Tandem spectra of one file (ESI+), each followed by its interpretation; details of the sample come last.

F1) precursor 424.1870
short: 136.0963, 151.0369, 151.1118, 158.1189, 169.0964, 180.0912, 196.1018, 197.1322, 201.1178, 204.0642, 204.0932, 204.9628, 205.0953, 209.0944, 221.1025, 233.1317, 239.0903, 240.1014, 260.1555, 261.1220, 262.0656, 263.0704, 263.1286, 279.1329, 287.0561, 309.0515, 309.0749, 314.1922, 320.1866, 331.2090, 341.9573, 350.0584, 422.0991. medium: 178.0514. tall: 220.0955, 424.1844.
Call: By mass alone: 158.1189 C8H16NO2+, 136.0963 C5H14NO3+. No confident formula. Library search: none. Elutes at 2.9 min.

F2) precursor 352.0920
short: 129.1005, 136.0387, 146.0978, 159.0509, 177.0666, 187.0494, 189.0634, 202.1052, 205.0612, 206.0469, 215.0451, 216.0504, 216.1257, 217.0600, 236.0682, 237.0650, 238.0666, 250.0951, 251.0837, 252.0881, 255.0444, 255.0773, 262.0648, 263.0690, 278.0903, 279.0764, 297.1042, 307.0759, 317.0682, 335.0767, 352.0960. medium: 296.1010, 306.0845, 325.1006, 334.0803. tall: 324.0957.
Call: Ion formula probably C18H14N3O5+. This scan alone may not settle the call. Elutes at 3.0 min.

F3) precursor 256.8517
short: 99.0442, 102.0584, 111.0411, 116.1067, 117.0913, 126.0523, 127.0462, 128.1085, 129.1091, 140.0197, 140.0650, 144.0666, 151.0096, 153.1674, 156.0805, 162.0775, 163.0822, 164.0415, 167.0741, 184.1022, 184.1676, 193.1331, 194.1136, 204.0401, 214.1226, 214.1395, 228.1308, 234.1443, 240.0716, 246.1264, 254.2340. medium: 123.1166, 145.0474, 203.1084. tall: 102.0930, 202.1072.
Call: No confident formula. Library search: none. Elutes at 3.0 min.

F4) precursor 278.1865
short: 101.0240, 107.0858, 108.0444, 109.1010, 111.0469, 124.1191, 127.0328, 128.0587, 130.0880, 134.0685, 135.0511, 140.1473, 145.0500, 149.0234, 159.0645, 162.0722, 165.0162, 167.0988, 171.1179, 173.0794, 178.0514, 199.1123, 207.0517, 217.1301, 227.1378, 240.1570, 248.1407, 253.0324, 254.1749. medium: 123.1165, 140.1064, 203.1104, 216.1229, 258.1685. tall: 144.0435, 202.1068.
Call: By mass alone: 171.1179 C13H15+, 109.1010 C8H13+, 107.0858 C8H11+. No confident formula. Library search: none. Elutes at 3.0 min.

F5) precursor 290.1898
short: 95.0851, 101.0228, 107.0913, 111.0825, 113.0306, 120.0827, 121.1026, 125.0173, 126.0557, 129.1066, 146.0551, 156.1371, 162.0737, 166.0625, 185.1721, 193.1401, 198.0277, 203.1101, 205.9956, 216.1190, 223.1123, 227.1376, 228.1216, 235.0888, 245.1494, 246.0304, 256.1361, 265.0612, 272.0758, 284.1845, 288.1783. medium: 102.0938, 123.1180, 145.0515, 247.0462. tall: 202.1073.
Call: By mass alone: 123.1180 C9H15+, 121.1026 C9H13+. No confident formula. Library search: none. Elutes at 3.0 min.

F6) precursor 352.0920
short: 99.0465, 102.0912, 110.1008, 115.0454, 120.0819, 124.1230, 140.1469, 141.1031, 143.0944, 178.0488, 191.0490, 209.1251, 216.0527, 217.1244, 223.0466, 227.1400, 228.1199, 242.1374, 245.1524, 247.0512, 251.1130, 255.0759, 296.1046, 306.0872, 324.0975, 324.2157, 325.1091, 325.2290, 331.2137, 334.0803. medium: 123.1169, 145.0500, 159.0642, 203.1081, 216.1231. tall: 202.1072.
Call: Ion formula probably C18H14N3O5+. This scan alone may not settle the call. Much of the strong signal is not assigned to this ion. Elutes at 3.0 min.

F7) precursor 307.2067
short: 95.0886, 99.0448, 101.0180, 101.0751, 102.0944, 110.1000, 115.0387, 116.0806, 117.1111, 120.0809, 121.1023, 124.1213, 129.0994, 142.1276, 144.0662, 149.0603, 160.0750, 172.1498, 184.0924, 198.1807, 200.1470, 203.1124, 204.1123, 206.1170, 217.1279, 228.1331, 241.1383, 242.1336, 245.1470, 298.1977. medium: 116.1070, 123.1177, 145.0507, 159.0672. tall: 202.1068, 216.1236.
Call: By mass alone: 123.1177 C9H15+. No confident formula. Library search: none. Elutes at 3.1 min.

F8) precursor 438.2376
short: 119.0511, 129.1408, 144.0646, 146.1656, 155.1181, 201.0558 [C12H9O3+], 202.0585, 202.1091 [C9H16NO4+], 203.1180 [C12H15N2O+], 205.1059, 206.1090, 218.1178 [C13H16NO2+ (piece *CCCCNC(=O)C=Cc1ccc(O)cc1)], 221.1283 [C12H17N2O2+ (piece *NCCCNC(=O)C=Cc1ccc(O)cc1)], 256.0611, 266.0834 [C16H12NO3+], 274.1903, 276.1734, 291.0616, 293.2039, 323.0906, 324.0906, 422.1559, 438.2367 [precursor]. medium: 148.0471, 275.1745 [C16H23N2O2+], 292.2019 [C16H26N3O2+]. tall: 147.0443 [C9H7O2+ coumaroyl acylium], 204.1010.
Call: Likely Dicoumaroyl Spermidine, O=C(C=Cc1ccc(O)cc1)NCCCCNCCCNC(=O)C=Cc1ccc(O)cc1 (C25H31N3O4, [M+H]+). Elutes at 3.1 min.
Possible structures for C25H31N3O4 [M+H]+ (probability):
- Dicoumaroyl Spermidine, O=C(C=Cc1ccc(O)cc1)NCCCCNCCCNC(=O)C=Cc1ccc(O)cc1 (76%)
- O=C1CC(c2ccc(O)cc2)NCCCN(C(=O)C=Cc2ccc(O)cc2)CCCCN1 (7%)
- none of these (17%)

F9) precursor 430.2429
short: 99.0461, 115.0383 [C5H7O3+], 116.0728, 123.1182 [C9H15+], 160.0717, 173.1286, 176.0953, 187.1391, 217.1274, 242.1387 [C12H20NO4+], 430.2405 [precursor]. medium: 159.0669. tall: 216.1228 [C10H18NO4+].
Call: [M+H]+ of C21H35NO8; best candidate, uncertain: COC(=O)CCC(=O)OCCN1C(C)(C)CC(OC(=O)CCC(=O)OC)CC1(C)C. This scan alone may not settle the call. Elutes at 3.2 min.
Possible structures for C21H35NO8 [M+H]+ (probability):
- COC(=O)CCC(=O)OCCN1C(C)(C)CC(OC(=O)CCC(=O)OC)CC1(C)C (61%)
- none of these (39%)

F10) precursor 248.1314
short: 97.1041, 99.0325, 107.0826, 109.1005 [C8H13+], 127.1123 [C8H15O+], 141.0755, 160.0873, 161.0828, 178.0549, 202.1128. tall: 159.0853 [C8H15OS+ loss of C3H7NO2].
Call: Ion formula probably C11H22NO3S+. This scan alone may not settle the call. Elutes at 3.2 min.

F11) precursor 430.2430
short: 99.0455, 102.0928 [C5H12NO+], 115.0398 [C5H7O3+], 160.0736, 173.1304, 176.0913, 201.1249, 217.1248, 234.1120, 242.1360, 256.0948, 269.1038, 302.1003 [C13H18O8+•], 385.1337, 430.2383. medium: 123.1170 [C9H15+], 159.0664 [C7H11O4+], 268.0971. tall: 216.1231 [C10H18NO4+].
Call: [M+H]+ of C21H35NO8; best candidate, uncertain: COC(=O)CCC(=O)OCCN1C(C)(C)CC(OC(=O)CCC(=O)OC)CC1(C)C. Elutes at 3.2 min.
Possible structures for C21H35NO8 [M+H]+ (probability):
- COC(=O)CCC(=O)OCCN1C(C)(C)CC(OC(=O)CCC(=O)OC)CC1(C)C (67%)
- none of these (33%)

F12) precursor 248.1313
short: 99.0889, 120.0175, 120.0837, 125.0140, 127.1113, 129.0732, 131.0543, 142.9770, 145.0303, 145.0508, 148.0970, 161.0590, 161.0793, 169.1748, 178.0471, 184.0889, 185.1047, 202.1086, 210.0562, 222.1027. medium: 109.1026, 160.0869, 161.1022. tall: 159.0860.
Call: Ion formula probably C11H22NO3S+. This scan alone may not settle the call. Much of the strong signal is not assigned to this ion. Elutes at 3.2 min.

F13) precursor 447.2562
short: 116.0677, 120.0835, 123.1182 [C9H15+], 144.1231, 157.1354, 163.0447, 184.0891 [C13H12O+•], 200.0946, 202.1139, 203.0608, 206.1273, 214.0676, 218.1136, 219.1066, 229.0639, 231.0853 [C8H16NaO6+], 232.0939, 234.0997, 236.0484, 246.1330, 248.0812, 251.1378, 260.0820, 275.1157, 276.1135, 286.1533, 290.1056, 331.1534, 389.2511 [C18H38NaO7+ loss of C2H2O2], 411.2391, 412.2368, 418.1419, 429.1836, 430.2454. medium: 429.2463 [C20H38NaO8+ loss of H2O]. tall: 447.2556 [precursor].
Call: Likely formula C20H40O9 ([M+Na]+, ion C20H40NaO9+). This scan alone may not settle the call. Elutes at 3.3 min.

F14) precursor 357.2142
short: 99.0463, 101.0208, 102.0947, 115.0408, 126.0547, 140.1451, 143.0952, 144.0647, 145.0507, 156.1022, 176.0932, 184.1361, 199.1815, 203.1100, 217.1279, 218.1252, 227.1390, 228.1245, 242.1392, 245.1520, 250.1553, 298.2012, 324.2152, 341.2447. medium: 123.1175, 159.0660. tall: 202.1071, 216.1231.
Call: Likely magnesium adduct ion: MgC17H34N2O2Cl+. Elutes at 3.3 min.

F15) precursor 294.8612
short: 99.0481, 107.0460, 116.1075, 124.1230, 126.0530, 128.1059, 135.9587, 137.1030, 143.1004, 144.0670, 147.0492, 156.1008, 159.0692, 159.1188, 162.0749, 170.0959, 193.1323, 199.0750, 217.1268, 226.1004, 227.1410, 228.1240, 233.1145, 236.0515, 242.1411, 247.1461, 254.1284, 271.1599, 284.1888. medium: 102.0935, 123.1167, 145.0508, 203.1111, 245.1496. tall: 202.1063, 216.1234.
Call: No confident formula. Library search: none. Elutes at 3.3 min.

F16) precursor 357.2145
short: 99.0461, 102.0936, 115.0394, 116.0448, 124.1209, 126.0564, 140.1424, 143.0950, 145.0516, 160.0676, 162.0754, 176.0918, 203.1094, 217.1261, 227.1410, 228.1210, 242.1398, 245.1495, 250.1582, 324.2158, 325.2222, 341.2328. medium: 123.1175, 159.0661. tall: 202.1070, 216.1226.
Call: Likely magnesium adduct ion: MgC17H34N2O2Cl+. Elutes at 3.4 min.

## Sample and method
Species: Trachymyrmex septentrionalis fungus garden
Mass spectrometer: maXis
Method: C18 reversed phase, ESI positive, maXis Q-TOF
Extract: dichloromethane:methanol 2:1
Material: fungus garden
Study: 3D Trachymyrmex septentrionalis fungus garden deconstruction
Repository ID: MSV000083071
